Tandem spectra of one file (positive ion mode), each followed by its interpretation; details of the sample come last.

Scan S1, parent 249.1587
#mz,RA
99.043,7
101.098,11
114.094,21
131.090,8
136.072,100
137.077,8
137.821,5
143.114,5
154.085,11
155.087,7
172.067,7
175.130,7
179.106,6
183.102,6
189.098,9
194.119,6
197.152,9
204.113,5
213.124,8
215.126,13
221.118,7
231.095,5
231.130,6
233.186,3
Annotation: Best ion formula, uncertain: C12H22N2NaO2+. This ion alone may not settle the call. Elutes at 78 s.

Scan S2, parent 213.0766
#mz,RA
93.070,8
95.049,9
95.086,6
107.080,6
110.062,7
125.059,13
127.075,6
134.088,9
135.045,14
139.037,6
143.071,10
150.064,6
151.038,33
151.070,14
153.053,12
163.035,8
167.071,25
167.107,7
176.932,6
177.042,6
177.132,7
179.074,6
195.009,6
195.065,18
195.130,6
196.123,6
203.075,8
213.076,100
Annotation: Best ion formula, uncertain: C10H13O5+. Elutes at 82 s.

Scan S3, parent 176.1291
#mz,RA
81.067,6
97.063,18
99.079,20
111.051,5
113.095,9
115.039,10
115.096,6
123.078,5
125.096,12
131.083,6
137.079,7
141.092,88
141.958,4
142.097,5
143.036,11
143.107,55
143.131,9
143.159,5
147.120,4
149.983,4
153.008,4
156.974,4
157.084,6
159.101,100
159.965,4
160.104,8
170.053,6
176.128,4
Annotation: Best ion formula, uncertain: C8H18NO3+. Confidence 0.89. Elutes at 85 s.
Annotated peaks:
141.092: C8H13O2+ (H2O + NH3 lost)
159.101: C8H15O3+ (NH3 lost)
176.128: C8H18NO3+ (precursor)

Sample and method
Organism listed for the study: Homo sapiens
Mass spectrometer: maXis
Preparation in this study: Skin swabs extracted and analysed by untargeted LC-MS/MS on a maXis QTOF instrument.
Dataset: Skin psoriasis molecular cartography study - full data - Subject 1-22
